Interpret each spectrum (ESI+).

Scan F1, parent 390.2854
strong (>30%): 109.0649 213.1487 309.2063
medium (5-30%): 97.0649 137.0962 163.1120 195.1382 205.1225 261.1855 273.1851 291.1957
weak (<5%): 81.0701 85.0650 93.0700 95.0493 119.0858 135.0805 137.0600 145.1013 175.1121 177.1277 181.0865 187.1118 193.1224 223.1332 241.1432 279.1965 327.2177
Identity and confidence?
Peaks explained: 309.2063 C18H29O4+, 291.1957 C18H27O3+, 213.1487 C12H21O3+, 195.1382 C12H19O2+, 109.0649 C7H9O+, 97.0649 C6H9O+. Ion C20H40NO6+, likely [M+NH4]+ of C20H36O6; structure open. RT = 4.9 min

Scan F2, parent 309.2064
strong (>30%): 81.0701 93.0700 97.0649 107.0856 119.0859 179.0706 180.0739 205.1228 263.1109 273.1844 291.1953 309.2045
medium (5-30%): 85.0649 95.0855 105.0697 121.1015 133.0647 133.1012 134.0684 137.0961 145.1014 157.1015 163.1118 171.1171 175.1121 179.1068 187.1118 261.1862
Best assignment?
Mass differences fit H2O to 291.1953, 2 H2O to 273.1844. By mass alone: 163.1118 C11H15O+, 145.1014 C11H13+, 133.1012 C10H13+, 119.0859 C9H11+, 107.0856 C8H11+, 97.0649 C6H9O+, 93.0700 C7H9+, 81.0701 C6H9+. No formula scored well. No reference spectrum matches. RT = 5.0 min

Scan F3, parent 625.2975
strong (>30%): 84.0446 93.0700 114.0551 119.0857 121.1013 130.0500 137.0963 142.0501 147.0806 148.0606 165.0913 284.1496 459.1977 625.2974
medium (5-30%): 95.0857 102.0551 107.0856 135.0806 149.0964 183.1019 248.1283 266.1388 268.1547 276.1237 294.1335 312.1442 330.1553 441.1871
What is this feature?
By mass alone: 165.0913 C10H13O2+, 148.0606 C5H10NO4+, 142.0501 C6H8NO3+, 130.0500 C5H8NO3+, 119.0857 C9H11+, 114.0551 C5H8NO2+, 93.0700 C7H9+, 84.0446 C4H6NO+. Candidate ion formulas, none certain: C30H45N2O12+ (100% of fragment height). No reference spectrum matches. RT = 5.0 min

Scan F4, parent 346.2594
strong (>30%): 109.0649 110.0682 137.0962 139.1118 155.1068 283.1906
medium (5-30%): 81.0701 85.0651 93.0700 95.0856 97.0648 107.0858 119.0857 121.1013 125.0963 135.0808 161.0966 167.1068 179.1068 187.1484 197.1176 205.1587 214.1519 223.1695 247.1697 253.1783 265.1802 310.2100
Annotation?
Ion C18H36NO5+, likely [M+NH4]+ of C18H32O5; structure open. RT = 5.1 min

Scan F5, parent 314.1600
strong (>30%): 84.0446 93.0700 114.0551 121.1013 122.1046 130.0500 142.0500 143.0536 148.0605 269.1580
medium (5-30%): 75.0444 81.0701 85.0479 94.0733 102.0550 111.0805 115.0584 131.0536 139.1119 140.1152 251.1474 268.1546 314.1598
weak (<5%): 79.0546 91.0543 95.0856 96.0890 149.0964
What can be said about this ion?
Mass differences fit CH2O2 to 268.1546. Peaks explained: 148.0605 C5H10NO4+, 142.0500 C6H8NO3+, 130.0500 C5H8NO3+, 93.0700 C7H9+. Ion C15H24NO6+, likely [M+H]+ of C15H23NO6; structure open. Class: Carboxylic acids and derivatives. RT = 5.1 min.
Chance of each structure for C15H23NO6 [M+H]+: CC(=CCNC(CCC(=O)O)C(=O)O)CCC=C(C)C(=O)O: 20% | none of these: 80%

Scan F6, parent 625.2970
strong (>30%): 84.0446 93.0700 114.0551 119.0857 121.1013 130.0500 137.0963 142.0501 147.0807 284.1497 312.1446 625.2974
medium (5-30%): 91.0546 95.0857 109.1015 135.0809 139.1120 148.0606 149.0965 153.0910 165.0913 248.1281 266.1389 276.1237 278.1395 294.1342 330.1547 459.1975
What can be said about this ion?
Best ion formula, uncertain: C30H45N2O12+. A better scan would help confirm this. RT = 5.1 min

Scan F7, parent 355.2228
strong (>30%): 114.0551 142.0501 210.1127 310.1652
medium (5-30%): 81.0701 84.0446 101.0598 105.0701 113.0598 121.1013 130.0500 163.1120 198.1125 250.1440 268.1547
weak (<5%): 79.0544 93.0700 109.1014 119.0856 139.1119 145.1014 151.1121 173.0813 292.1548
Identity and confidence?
Mass differences fit C2H7N to 310.1652. By mass alone: 163.1120 C11H15O+, 142.0501 C6H8NO3+, 130.0500 C5H8NO3+, 114.0551 C5H8NO2+, 105.0701 C8H9+, 101.0598 C5H9O2+, 84.0446 C4H6NO+, 81.0701 C6H9+. No formula scored well. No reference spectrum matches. RT = 5.1 min

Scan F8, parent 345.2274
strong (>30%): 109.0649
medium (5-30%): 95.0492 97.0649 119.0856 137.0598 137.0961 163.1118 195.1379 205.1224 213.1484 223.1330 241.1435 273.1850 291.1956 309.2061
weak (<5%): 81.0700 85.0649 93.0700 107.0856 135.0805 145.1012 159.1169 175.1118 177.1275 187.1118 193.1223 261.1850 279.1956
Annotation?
Mass differences fit 2 H2O to 309.2061. Main product ions: 309.2061 C18H29O4+, 109.0649 C7H9O+. Ion C18H33O6+, likely [M+H]+ of C18H32O6; structure open. RT = 5.2 min

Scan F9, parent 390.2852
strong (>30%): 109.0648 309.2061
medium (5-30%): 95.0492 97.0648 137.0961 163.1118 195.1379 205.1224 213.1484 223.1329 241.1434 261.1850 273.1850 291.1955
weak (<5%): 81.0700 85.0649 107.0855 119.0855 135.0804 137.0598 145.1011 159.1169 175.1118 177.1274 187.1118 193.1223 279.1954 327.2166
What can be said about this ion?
Fragment formulas: 309.2061 C18H29O4+, 213.1484 C12H21O3+, 205.1224 C13H17O2+, 195.1379 C12H19O2+, 109.0648 C7H9O+, 97.0648 C6H9O+. Ion C20H40NO6+, likely [M+NH4]+ of C20H36O6; structure open. RT = 5.2 min

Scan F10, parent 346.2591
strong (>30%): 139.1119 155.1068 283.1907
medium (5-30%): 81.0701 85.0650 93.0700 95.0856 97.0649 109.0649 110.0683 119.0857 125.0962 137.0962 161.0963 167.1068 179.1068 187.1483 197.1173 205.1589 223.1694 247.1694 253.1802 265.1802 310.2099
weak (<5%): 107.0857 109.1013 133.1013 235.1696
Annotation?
Fragment formulas: 283.1907 C16H27O4+, 179.1068 C11H15O2+, 155.1068 C9H15O2+, 139.1119 C9H15O+, 109.0649 C7H9O+, 81.0701 C6H9+. Ion C18H36NO5+, likely [M+NH4]+ of C18H32O5; structure open. RT = 5.3 min

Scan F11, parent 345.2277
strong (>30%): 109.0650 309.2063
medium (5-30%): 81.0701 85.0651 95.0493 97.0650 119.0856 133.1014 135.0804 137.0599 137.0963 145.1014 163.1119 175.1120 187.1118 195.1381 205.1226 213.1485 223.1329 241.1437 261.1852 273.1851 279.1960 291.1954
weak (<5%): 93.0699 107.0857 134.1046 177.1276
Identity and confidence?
Mass differences fit 2 H2O to 309.2063, 3 H2O to 291.1954. Ion C18H33O6+, likely [M+H]+ of C18H32O6; structure open. RT = 5.3 min

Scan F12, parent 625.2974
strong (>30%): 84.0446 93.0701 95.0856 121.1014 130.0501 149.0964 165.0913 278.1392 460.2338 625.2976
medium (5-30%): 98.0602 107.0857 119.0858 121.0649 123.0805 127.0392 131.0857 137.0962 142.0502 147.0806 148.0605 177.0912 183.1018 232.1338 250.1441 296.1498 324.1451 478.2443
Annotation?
Main product ions: 460.2338 C25H34NO7+, 149.0964 C10H13O+. Best ion formula, uncertain: C30H45N2O12+. RT = 5.3 min

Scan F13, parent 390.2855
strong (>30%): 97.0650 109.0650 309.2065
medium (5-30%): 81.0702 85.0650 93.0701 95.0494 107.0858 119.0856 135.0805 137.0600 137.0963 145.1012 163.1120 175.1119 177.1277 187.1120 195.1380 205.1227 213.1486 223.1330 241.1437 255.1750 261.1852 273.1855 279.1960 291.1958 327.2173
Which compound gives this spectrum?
Ion C20H40NO6+, likely [M+NH4]+ of C20H36O6; structure open. RT = 5.3 min

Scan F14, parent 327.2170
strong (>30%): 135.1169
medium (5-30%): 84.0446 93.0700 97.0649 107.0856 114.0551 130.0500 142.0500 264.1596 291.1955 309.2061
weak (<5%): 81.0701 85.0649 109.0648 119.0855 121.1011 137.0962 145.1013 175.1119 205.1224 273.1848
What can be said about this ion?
Main product ions: 135.1169 C10H15+, 107.0856 C8H11+, 97.0649 C6H9O+, 93.0700 C7H9+. Best ion formula, uncertain: C18H31O5+. RT = 5.3 min

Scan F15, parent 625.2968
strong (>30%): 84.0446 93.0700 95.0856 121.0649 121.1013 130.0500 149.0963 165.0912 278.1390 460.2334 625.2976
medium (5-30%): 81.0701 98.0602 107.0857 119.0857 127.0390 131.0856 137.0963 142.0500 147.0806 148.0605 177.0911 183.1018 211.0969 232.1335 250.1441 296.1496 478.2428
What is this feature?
Best ion formula, uncertain: C30H45N2O12+. RT = 5.4 min

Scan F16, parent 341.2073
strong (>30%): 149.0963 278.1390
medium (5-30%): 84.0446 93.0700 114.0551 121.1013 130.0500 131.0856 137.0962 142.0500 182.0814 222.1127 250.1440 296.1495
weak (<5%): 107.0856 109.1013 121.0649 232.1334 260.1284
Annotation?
Mass differences fit C2H7N to 296.1495, C3H9NO2 to 250.1440. Main product ions: 296.1495 C15H22NO5+, 278.1390 C15H20NO4+, 149.0963 C10H13O+, 142.0500 C6H8NO3+. Ion C17H29N2O5+, likely [M+NH4]+ of C17H25NO5; structure open. Class: Carboxylic acids and derivatives. RT = 5.5 min

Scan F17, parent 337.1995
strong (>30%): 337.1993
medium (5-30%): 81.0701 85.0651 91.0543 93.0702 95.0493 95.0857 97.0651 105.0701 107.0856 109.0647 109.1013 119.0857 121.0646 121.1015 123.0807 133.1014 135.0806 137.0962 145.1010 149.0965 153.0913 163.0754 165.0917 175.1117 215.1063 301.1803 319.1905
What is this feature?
By mass alone: 149.0965 C10H13O+, 135.0806 C9H11O+, 123.0807 C8H11O+, 119.0857 C9H11+, 107.0856 C8H11+, 97.0651 C6H9O+, 93.0702 C7H9+, 81.0701 C6H9+. No formula scored well. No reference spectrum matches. RT = 5.6 min

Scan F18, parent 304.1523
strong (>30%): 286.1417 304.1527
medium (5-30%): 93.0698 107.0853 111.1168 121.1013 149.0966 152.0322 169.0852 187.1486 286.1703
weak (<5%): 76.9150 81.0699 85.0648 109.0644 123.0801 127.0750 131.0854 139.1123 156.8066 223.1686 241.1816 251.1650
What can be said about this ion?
Mass differences fit H2O to 286.1417. Ion C15H23NNaO4+, likely [M+Na]+ of C15H23NO4; structure open. This ion alone may not settle the call. RT = 5.6 min

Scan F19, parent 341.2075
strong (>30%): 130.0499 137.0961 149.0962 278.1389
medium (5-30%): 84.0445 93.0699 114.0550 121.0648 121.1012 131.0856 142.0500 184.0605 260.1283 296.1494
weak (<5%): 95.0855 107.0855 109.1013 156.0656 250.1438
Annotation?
Fragment formulas: 278.1389 C15H20NO4+, 149.0962 C10H13O+, 142.0500 C6H8NO3+, 130.0499 C5H8NO3+. Ion C17H29N2O5+, likely [M+NH4]+ of C17H25NO5; structure open. Class: Carboxylic acids and derivatives. RT = 5.6 min

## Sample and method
Mass spectrometer: Q Exactive
Material: 7'-COOH-L-NGG
Method: Q Exactive
Run type: standard
Title: 220420 PcuspJA EnvMetabOrbi
Tags: Ocean
Accession: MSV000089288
